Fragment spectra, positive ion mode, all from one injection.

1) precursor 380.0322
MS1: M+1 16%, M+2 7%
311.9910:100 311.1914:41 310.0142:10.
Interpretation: Reads as inorganic or metal-containing ion. This scan alone may not settle the call. Estimated probability 0.78. RT 2323 s. CE 35.

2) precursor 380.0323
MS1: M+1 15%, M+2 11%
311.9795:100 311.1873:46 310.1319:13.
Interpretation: Reads as inorganic or metal-containing ion. This scan alone may not settle the call. Estimated probability 0.78. RT 2325 s. CE 35.

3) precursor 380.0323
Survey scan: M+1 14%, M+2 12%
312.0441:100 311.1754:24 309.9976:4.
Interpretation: Reads as inorganic or metal-containing ion. This scan alone may not settle the call. Estimated probability 0.78. RT 2327 s. CE 35.

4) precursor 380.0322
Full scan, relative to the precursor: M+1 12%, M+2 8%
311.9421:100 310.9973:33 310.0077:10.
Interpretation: Reads as inorganic or metal-containing ion. This scan alone may not settle the call. Estimated probability 0.78. RT 2329 s. CE 35.

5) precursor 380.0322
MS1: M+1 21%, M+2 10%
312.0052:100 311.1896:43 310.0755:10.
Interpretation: Reads as inorganic or metal-containing ion. This scan alone may not settle the call. Estimated probability 0.78. RT 2331 s. CE 35.

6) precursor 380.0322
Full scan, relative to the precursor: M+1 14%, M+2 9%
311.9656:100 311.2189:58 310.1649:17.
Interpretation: Reads as inorganic or metal-containing ion. This scan alone may not settle the call. Estimated probability 0.78. RT 2332 s. CE 35.

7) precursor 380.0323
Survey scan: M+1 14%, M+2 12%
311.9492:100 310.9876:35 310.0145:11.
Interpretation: Reads as inorganic or metal-containing ion. This scan alone may not settle the call. Estimated probability 0.78. RT 2334 s. CE 35.

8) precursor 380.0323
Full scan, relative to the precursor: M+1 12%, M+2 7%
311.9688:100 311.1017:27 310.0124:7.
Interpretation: Reads as inorganic or metal-containing ion. This scan alone may not settle the call. Estimated probability 0.78. RT 2336 s. CE 35.

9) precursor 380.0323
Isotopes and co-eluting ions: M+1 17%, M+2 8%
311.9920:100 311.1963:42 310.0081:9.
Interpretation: Reads as inorganic or metal-containing ion. This scan alone may not settle the call. Estimated probability 0.78. RT 2338 s. CE 35.

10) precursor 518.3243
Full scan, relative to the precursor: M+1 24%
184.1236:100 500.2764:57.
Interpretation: Ion formula probably C26H49NO7P+. Likely class: Glycerophospholipids. This scan alone may not settle the call. Estimated probability 0.71. RT 2340 s. CE 35.

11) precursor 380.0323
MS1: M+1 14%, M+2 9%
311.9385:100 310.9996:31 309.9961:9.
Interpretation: Reads as inorganic or metal-containing ion. This scan alone may not settle the call. Estimated probability 0.78. RT 2340 s. CE 35.

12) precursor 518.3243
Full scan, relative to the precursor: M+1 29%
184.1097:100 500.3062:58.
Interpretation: Ion formula probably C26H49NO7P+. Likely class: Glycerophospholipids. This scan alone may not settle the call. Estimated probability 0.71. RT 2341 s. CE 35.

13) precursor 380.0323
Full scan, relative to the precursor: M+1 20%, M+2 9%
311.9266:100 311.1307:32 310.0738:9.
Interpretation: Reads as inorganic or metal-containing ion. This scan alone may not settle the call. Estimated probability 0.78. RT 2342 s. CE 35.

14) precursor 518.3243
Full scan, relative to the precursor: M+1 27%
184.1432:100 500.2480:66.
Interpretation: Ion formula probably C26H49NO7P+. This scan alone may not settle the call. Some main peaks are unassigned, so the spectrum may be mixed. RT 2343 s. CE 35.

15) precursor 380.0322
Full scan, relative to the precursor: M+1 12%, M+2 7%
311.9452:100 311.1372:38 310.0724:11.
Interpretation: Reads as inorganic or metal-containing ion. This scan alone may not settle the call. Estimated probability 0.78. RT 2344 s. CE 35.

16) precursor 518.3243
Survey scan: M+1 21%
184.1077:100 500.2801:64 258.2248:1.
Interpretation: Ion formula probably C26H49NO7P+. Likely class: Glycerophospholipids. This scan alone may not settle the call. Estimated probability 0.71. RT 2345 s. CE 35.

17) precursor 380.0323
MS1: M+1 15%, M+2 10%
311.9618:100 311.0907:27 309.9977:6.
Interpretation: Reads as inorganic or metal-containing ion. This scan alone may not settle the call. Estimated probability 0.78. RT 2346 s. CE 35.

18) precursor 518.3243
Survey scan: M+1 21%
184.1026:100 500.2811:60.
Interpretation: Ion formula probably C26H49NO7P+. Likely class: Glycerophospholipids. This scan alone may not settle the call. Estimated probability 0.71. RT 2347 s. CE 35.

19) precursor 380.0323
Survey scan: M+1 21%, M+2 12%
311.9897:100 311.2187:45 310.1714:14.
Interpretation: Reads as inorganic or metal-containing ion. This scan alone may not settle the call. Estimated probability 0.78. RT 2348 s. CE 35.

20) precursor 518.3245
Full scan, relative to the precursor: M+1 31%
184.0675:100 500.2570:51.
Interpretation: Ion formula probably C26H49NO7P+. This scan alone may not settle the call. Some main peaks are unassigned, so the spectrum may be mixed. RT 2349 s. CE 35.

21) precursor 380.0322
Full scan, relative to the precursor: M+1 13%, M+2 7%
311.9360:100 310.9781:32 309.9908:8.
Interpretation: Reads as inorganic or metal-containing ion. This scan alone may not settle the call. Estimated probability 0.78. RT 2350 s. CE 35.

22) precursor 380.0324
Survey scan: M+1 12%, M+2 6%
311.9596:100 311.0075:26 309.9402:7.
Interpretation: Reads as inorganic or metal-containing ion. This scan alone may not settle the call. Estimated probability 0.78. RT 2351 s. CE 35.

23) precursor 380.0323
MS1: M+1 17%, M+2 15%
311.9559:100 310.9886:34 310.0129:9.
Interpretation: Reads as inorganic or metal-containing ion. This scan alone may not settle the call. Estimated probability 0.78. RT 2353 s. CE 35.

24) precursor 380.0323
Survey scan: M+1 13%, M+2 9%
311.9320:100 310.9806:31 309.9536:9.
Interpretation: Reads as inorganic or metal-containing ion. This scan alone may not settle the call. Estimated probability 0.78. RT 2355 s. CE 35.

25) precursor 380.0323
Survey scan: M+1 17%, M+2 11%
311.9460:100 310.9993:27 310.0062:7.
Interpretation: Reads as inorganic or metal-containing ion. This scan alone may not settle the call. Estimated probability 0.78. RT 2357 s. CE 35.

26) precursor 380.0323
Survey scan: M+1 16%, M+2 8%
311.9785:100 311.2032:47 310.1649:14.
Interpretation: Reads as inorganic or metal-containing ion. This scan alone may not settle the call. Estimated probability 0.78. RT 2359 s. CE 35.

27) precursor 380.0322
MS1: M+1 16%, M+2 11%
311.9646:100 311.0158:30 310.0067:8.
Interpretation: Reads as inorganic or metal-containing ion. This scan alone may not settle the call. Estimated probability 0.78. RT 2361 s. CE 35.

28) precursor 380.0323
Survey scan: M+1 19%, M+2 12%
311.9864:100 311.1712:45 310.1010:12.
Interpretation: Reads as inorganic or metal-containing ion. This scan alone may not settle the call. Estimated probability 0.78. RT 2363 s. CE 35.

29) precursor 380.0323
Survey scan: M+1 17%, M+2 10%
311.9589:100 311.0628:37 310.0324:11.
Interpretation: Reads as inorganic or metal-containing ion. This scan alone may not settle the call. Estimated probability 0.78. RT 2365 s. CE 35.

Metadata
Study organism: Spinacia oleracea
MS platform: LTQ-FT (Thermo Fisher Scientific)
Sample metadata: tissue: leaf; cultivar: Wasesaradaakari; organism: Spinacia oleracea
